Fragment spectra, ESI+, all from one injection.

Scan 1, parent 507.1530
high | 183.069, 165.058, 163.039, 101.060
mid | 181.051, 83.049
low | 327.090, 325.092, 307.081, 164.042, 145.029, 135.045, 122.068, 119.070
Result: Low-mass fragments fit 101.060 C5H9O2+, 83.049 C5H7O+. Formula: undetermined. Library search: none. Retention 1.9 min.

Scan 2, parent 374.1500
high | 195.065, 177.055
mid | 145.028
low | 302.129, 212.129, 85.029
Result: Formula: undetermined. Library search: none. Retention 1.9 min.

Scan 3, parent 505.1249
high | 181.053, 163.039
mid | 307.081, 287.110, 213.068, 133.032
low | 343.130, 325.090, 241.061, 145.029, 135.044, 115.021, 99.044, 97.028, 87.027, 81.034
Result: Ranked ion formulas (unconfirmed): C18H25N4O11S+ 0.11. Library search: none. Retention 1.9 min.

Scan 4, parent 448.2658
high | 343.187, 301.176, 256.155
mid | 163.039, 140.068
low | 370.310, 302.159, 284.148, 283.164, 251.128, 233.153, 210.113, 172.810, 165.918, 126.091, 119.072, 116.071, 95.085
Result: Ranked ion formulas (unconfirmed): C20H38N3O8+ 0.18. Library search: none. Retention 2.1 min.

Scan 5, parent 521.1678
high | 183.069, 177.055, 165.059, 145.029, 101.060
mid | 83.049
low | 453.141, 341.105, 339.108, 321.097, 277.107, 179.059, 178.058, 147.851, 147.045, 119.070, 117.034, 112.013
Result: Low-mass fragments fit 101.060 C5H9O2+, 83.049 C5H7O+. Formula: undetermined. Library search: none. Retention 2.2 min.

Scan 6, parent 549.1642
high | 207.065 [C11H11O4+], 181.053 [C6H13O4S+], 175.039 [C10H7O3+]
mid | 163.042 [C6H11O3S+], 147.044 [C9H7O2+], 119.049 [C8H7O+]
low | 369.117, 332.201, 185.095, 182.214, 177.055, 151.075, 133.032, 85.029, 81.034
Result: Tentative composition C23H33O13S+. (p = 0.83). Retention 2.2 min.

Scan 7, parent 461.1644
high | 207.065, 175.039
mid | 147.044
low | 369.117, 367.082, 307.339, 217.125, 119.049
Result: Ranked ion formulas (unconfirmed): C24H29O7S+ 0.38. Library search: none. Retention 2.3 min.

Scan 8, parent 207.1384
high | 207.138 [precursor], 189.128 [C13H17O+ (loss of H2O)], 175.039, 163.112 [C11H15O+ (loss of C2H4O)], 161.133 [C12H17+ (loss of CH2O2)], 147.117 [C11H15+ (loss of C2H4O2)], 147.044, 133.101 [C10H13+ (loss of C3H6O2)], 123.044 [C7H7O2+ (loss of C6H12)], 121.101 [C9H13+ (loss of C4H6O2)], 119.086 [C9H11+ (loss of C4H8O2)], 119.049 [C8H7O+ (loss of C5H12O)], 105.070 [C8H9+], 95.049 [C6H7O+], 91.054 [C7H7+]
mid | 171.117 [C13H15+ (loss of 2 H2O)], 137.060 [C8H9O2+ (loss of C5H10)], 97.065 [C6H9O+]
Result: The ion is C13H19O2+. (p = 1.00). Retention 2.3 min.

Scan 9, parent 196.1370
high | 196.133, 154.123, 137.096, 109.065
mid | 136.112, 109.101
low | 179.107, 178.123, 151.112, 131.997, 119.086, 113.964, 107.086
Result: Formula: undetermined. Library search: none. Retention 2.4 min.

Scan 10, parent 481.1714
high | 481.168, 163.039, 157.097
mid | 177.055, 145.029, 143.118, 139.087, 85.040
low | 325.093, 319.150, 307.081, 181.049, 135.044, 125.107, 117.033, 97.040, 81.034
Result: Low-mass fragments fit 157.097 C7H13N2O2+, 143.118 C7H15N2O+, 139.087 C7H11N2O+, 85.040 C3H5N2O+. Formula: undetermined. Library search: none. Retention 2.5 min.

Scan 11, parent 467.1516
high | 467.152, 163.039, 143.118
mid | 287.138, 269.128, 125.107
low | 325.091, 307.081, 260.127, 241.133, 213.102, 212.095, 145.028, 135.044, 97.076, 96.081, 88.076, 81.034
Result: Ranked ion formulas (unconfirmed): C17H27N2O13+ 0.72. If right, neutral C17H26N2O13, [M+H]+. If C17H27N2O13+: assigned ions: 287.138 C16H19N2O3+, 269.128 C16H17N2O2+, 163.039 C9H7O3+, 143.118 C7H15N2O+, 125.107 C7H13N2+. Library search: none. Retention 2.5 min.

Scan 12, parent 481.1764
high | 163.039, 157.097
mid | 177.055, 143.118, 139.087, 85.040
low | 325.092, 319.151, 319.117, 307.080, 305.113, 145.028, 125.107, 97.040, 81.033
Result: Low-mass fragments fit 157.097 C7H13N2O2+, 143.118 C7H15N2O+, 139.087 C7H11N2O+, 85.040 C3H5N2O+. Ranked ion formulas (unconfirmed): C21H29N4O7S+ 0.09. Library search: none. Retention 2.5 min.

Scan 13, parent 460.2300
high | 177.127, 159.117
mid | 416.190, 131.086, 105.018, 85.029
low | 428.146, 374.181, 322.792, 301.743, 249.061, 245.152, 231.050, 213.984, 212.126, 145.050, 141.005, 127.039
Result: Low-mass fragments fit 159.117 C12H15+, 131.086 C10H11+, 105.018 C3H5O4+, 85.029 C4H5O2+. Ranked ion formulas (unconfirmed): C20H34N3O9+ 0.26. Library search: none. Retention 2.6 min.

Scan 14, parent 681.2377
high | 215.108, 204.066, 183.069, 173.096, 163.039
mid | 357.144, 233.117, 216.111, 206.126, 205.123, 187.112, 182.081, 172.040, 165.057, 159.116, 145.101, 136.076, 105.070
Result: Low-mass fragments fit 145.101 C11H13+, 136.076 C8H10NO+, 105.070 C8H9+. Formula: undetermined. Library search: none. Retention 2.9 min.

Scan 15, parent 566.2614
high | 163.039 [C9H7O3+], 147.044 [C9H7O2+]
mid | 207.065 [C11H11O4+], 205.122 [C13H17O2+], 189.128 [C13H17O+], 165.055 [C9H9O3+], 119.049 [C8H7O+]
low | 369.112, 325.090, 309.098, 307.083, 291.086, 223.133 [C13H19O3+], 181.049, 148.047, 147.117, 133.101, 121.065
Result: Tentative composition C28H40NO11+. (p = 0.59). Retention 2.9 min.

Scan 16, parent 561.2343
high | 177.055 [C10H9O3+], 145.029 [C9H5O2+]
mid | 223.134 [C13H19O3+], 163.039 [C9H7O3+]
low | 561.231 [precursor], 495.719, 409.027, 401.112, 399.270, 339.106, 321.096, 178.058, 158.160, 149.060, 131.157, 117.034, 109.028, 105.070
Result: Tentative composition C29H37O11+. This ion alone may not settle the call. (p = 0.86). Retention 3.0 min.

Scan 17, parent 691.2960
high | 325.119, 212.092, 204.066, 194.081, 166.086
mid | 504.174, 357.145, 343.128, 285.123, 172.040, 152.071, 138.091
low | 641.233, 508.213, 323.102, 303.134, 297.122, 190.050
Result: Low-mass fragments fit 152.071 C8H10NO2+, 138.091 C8H12NO+. Formula: undetermined. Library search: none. Retention 3.0 min.

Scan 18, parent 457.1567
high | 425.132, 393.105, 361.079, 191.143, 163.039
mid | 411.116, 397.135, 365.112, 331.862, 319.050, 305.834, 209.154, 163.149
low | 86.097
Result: Low-mass fragments fit 163.149 C12H19+. Ranked ion formulas (unconfirmed): C18H25N4O10+ 0.48. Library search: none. Retention 3.0 min.

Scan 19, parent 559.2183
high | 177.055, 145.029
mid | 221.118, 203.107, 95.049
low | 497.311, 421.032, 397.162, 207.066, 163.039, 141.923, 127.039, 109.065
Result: Ranked ion formulas (unconfirmed): C29H35O11+ 0.86. If C29H35O11+: assigned ions: 221.118 C13H17O3+, 207.066 C11H11O4+, 203.107 C13H15O2+, 177.055 C10H9O3+, 145.029 C9H5O2+, 127.039 C6H7O3+, 95.049 C6H7O+. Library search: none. Retention 3.1 min.

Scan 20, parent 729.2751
high | 729.270 [precursor], 573.209, 572.204, 558.186, 541.182, 482.169, 329.089
mid | 540.174 [C28H27N3NaO7+], 526.161, 514.197, 497.194, 484.182 [C22H30NO11+], 317.090 [C17H14N2NaO3+], 234.074 [C10H13NNaO4+], 179.055 [C6H11O6+]
low | 542.188, 496.185, 207.065
Result: C36H42N4NaO11+; most likely C36H42N4O11 as [M+Na]+. No structure assigned. This ion alone may not settle the call. (p = 0.71). Retention 3.2 min.

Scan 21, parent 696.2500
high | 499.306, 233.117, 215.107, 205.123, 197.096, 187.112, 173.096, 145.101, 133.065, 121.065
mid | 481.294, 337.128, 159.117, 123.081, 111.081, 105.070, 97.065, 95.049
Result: Ranked ion formulas (unconfirmed): C32H42NO16+ 0.81. If right, neutral C32H38O16, [M+NH4]+. If C32H42NO16+: fragment formulas: 337.128 C17H21O7+, 233.117 C14H17O3+, 215.107 C14H15O2+, 205.123 C13H17O2+, 197.096 C14H13O+, 187.112 C13H15O+, 173.096 C12H13O+, 159.117 C12H15+, 145.101 C11H13+, 133.065 C9H9O+, 123.081 C8H11O+, 121.065 C8H9O+, 111.081 C7H11O+, 105.070 C8H9+, 97.065 C6H9O+, 95.049 C6H7O+. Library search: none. Retention 3.2 min.

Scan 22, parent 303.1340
high | 303.133 [precursor], 166.050 [C8H8NO3+]
mid | 285.122, 275.140 [C15H19N2O3+ (loss of CO)], 274.095 [C14H14N2O4+•], 272.116 [C15H16N2O3+•], 257.128 [C15H17N2O2+ (loss of CH2O2)], 147.116 [C11H15+], 138.055 [C7H8NO2+]
low | 232.134 [C14H18NO2+ (loss of C2HNO2)], 137.060 [C8H9O2+], 107.086 [C8H11+], 81.070 [C6H9+]
Result: C16H19N2O4+; most likely C16H18N2O4 as [M+H]+. No structure assigned. (p = 0.84). Retention 3.2 min.

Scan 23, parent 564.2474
high | 177.055 [C10H9O3+], 163.039 [C9H7O3+]
mid | 178.058, 145.029 [C9H5O2+]
low | 483.402, 444.664, 325.089, 271.264, 223.135, 181.049, 177.090
Result: C28H38NO11+; most likely C28H34O11 as [M+NH4]+. No structure assigned. (p = 0.74). Retention 3.3 min.

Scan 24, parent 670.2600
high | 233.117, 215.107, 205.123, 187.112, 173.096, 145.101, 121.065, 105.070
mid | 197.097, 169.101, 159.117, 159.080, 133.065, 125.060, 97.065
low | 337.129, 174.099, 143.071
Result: Low-mass fragments fit 169.101 C13H13+, 159.117 C12H15+, 145.101 C11H13+, 125.060 C7H9O2+, 121.065 C8H9O+, 105.070 C8H9+, 97.065 C6H9O+. Formula: undetermined. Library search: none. Retention 3.4 min.

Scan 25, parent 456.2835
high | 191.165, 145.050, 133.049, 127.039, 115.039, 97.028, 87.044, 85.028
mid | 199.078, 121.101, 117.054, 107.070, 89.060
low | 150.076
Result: Low-mass fragments fit 145.050 C6H9O4+, 127.039 C6H7O3+, 121.101 C9H13+, 117.054 C5H9O3+, 115.039 C5H7O3+, 107.070 C4H11O3+, 97.028 C5H5O2+, 89.060 C4H9O2+, 87.044 C4H7O2+, 85.028 C4H5O2+. Formula: undetermined. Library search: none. Retention 3.4 min.

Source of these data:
Organism: Cucumis melo
MS platform: q-exactive
This injection: material: leaf; time: 45 days plant; treatment: seed bacterization with Bacillus subtilis 3610
Dataset: Bacterized plants 2 - control and 3610
